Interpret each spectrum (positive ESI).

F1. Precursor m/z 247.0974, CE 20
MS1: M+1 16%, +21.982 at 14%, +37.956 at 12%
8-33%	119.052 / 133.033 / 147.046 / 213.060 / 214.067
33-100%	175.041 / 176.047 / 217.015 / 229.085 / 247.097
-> [M+H]+ of C14H14O4; a weak lead is Marmesin, CC(C)(O)C1Cc2cc3ccc(=O)oc3cc2O1 or something close to it. Observed at 0.3 min.

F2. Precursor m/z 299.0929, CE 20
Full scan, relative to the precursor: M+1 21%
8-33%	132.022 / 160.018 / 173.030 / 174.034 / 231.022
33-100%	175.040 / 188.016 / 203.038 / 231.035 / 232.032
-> Ion formula probably C17H15O5+. Much of the strong signal is not assigned to this ion. Observed at 0.3 min.

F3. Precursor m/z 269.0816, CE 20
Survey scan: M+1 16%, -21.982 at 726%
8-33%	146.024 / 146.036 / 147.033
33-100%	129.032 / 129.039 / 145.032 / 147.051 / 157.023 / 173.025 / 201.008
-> Ion formula probably C16H13O4+. Much of the strong signal is not assigned to this ion. Observed at 0.3 min.

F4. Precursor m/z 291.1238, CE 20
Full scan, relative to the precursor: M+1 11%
0-8%	121.027
8-33%	161.060 [C10H9O2+] / 189.053 / 217.011 / 217.048 / 231.061 / 233.082 [C13H13O4+ loss of C3H6O] / 273.105
33-100%	205.048 / 219.066 [C12H11O4+ loss of C4H8O]
-> Ion formula probably C16H19O5+. Confidence 0.66. Observed at 0.3 min.

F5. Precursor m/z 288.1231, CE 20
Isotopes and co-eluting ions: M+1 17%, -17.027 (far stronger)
0-8%	129.035 [C9H5O+] / 157.031 / 159.045 [C10H7O2+]
8-33%	131.050 [C9H7O+] / 148.048 / 175.040 [C10H7O3+] / 204.038
33-100%	147.045 [C9H7O2+] / 203.034 [C11H7O4+ loss of C5H11N]
-> Tentatively Imperatorin, CC(C)=CCOc1c2occc2cc2ccc(=O)oc12 (C16H14O4, [M+NH4]+). Class: Coumarins and derivatives. Confidence 0.63. Observed at 0.5 min.
Candidates for C16H14O4 [M+NH4]+, with the chance of each: 0.63 Imperatorin, CC(C)=CCOc1c2occc2cc2ccc(=O)oc12 | 0.11 9-(2-methylbut-3-en-2-yloxy)furo[3,2-g]chromen-7-one, C=CC(C)(C)Oc1c2occc2cc2ccc(=O)oc12 | 0.07 isoimperatorin, CC(C)=CCOc1c2ccoc2cc2oc(=O)ccc12 | 0.06 Lanatin, CC(C)=CCOc1cc2occc2c2oc(=O)ccc12 | 0.13 something else

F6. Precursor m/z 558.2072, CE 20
0-8%	272.097
8-33%	204.039
33-100%	203.035 [C11H7O4+] / 271.097 [C16H15O4+]
-> Tentatively Imperatorin, CC(C)=CCOc1c2occc2cc2ccc(=O)oc12 (C16H14O4, [2M+NH4]+). Class: Coumarins and derivatives. Another ion of the same compound would help confirm this. Confidence 0.59. Observed at 0.5 min.

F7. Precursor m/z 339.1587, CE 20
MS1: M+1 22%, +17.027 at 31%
8-33%	109.099 / 131.052 / 148.048 / 175.039 [C10H7O3+] / 204.035 / 204.044 / 229.047
33-100%	137.135 / 147.045 [C9H7O2+] / 203.036 [C11H7O4+]
-> [M+H]+ of C21H22O4; a weak lead is Bergamottin, CC(C)=CCCC(C)=CCOc1c2ccoc2cc2oc(=O)ccc12 or something close to it. A better scan would help confirm this. Confidence 0.52. Observed at 1.3 min.
Candidates for C21H22O4 [M+H]+, with the chance of each: 0.21 Bergamottin, CC(C)=CCCC(C)=CCOc1c2ccoc2cc2oc(=O)ccc12 | 0.12 C=CC(C)(CCC=C(C)C)Oc1c2ccoc2cc2oc(=O)ccc12 | 0.09 8-geranyloxypsoralen, CC(C)=CCCC(C)=CCOc1c2occc2cc2ccc(=O)oc12 | 0.08 4-(2,7-dimethylocta-2,6-dienoxy)furo[3,2-g]chromen-7-one, CC(C)=CCCC=C(C)COc1c2ccoc2cc2oc(=O)ccc12 | 0.04 CC(C)=CCCC(C)=CCOc1cc(=O)oc2cc3occc3cc12 | 0.46 something else

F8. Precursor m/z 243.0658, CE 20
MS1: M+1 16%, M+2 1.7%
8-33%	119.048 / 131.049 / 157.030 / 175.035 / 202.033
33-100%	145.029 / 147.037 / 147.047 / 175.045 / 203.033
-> Ion formula probably C14H11O4+. Much of the strong signal is not assigned to this ion. Observed at 1.4 min.

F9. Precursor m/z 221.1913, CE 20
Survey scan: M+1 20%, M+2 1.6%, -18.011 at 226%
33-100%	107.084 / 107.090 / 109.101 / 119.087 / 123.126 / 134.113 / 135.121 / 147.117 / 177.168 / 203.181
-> Ion formula probably C15H25O+. Much of the strong signal is not assigned to this ion. Observed at 1.9 min.

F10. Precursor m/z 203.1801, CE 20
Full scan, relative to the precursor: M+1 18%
8-33%	106.069 / 106.079 / 109.105 / 119.076 / 133.106 / 145.106
33-100%	105.071 [C8H9+ loss of C7H14] / 105.077 / 119.087 [C9H11+ loss of C6H12] / 147.119 [C11H15+ loss of C4H8]
-> Ion formula probably C15H23+. Confidence 0.88. Observed at 1.9 min.

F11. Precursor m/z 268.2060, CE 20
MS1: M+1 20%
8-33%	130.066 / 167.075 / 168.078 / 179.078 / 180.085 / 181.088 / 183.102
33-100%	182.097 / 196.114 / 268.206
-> Ion formula probably C19H26N+. A better scan would help confirm this. Observed at 2.1 min.

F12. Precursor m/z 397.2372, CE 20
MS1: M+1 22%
0-8%	145.031 / 178.042
8-33%	133.031 / 137.062 / 178.025 / 194.055
33-100%	193.052 [C10H9O4+]
-> Ion C25H33O4+, likely [M+H]+ of C25H32O4; structure open. Confidence 0.74. Observed at 2.1 min.
Candidates for C25H32O4 [M+H]+, with the chance of each: 0.39 COc1cc2oc(=O)ccc2cc1OCC=C(C)CCC=C(C)CCC=C(C)C | 0.21 COc1cc2ccc(=O)oc2cc1OCC=C(C)CCC=C(C)CCC=C(C)C | 0.40 something else

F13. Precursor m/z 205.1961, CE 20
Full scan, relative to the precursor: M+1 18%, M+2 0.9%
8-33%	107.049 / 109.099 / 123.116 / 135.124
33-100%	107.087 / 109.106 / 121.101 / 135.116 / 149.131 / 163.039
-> Ion formula probably C15H25+. A better scan would help confirm this. Observed at 2.5 min.

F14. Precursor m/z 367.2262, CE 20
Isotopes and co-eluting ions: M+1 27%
0-8%	109.101 [C8H13+]
8-33%	107.051 / 119.052 / 164.044 / 367.223
33-100%	163.041 [C9H7O3+]
-> [M+H]+ of C24H30O3; a weak lead is Umbelliprenin, CC(C)=CCCC(C)=CCCC(C)=CCOc1ccc2ccc(=O)oc2c1 or something close to it. Confidence 0.64. Observed at 2.5 min.
Candidates for C24H30O3 [M+H]+, with the chance of each: 0.30 Umbelliprenin, CC(C)=CCCC(C)=CCCC(C)=CCOc1ccc2ccc(=O)oc2c1 | 0.05 C=CC(C)(CCC=C(C)CCC=C(C)C)Oc1ccc2ccc(=O)oc2c1 | 0.04 6-farnesyloxycoumarin, CC(C)=CCCC(C)=CCCC(C)=CCOc1ccc2oc(=O)ccc2c1 | 0.61 something else

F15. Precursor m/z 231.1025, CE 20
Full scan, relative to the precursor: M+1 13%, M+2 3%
8-33%	107.047 / 107.057 / 119.051 [C8H7O+] / 164.045
33-100%	163.040 [C9H7O3+ loss of C5H8]
-> [M+H]+ of C14H14O3; a weak lead is 7-Prenyloxycoumarin, CC(C)=CCOc1ccc2ccc(=O)oc2c1 or something close to it. Class: Coumarins and derivatives. Confidence 0.57. Observed at 2.5 min.
Candidates for C14H14O3 [M+H]+, with the chance of each: 0.10 7-Prenyloxycoumarin, CC(C)=CCOc1ccc2ccc(=O)oc2c1 | 0.90 something else

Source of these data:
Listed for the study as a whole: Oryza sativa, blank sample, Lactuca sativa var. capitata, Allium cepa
Mass spectrometer: Waters Xevo G2 Q-Tof
Run details: tissue: flower bud, flower; organism: Glehnia littoralis
Study: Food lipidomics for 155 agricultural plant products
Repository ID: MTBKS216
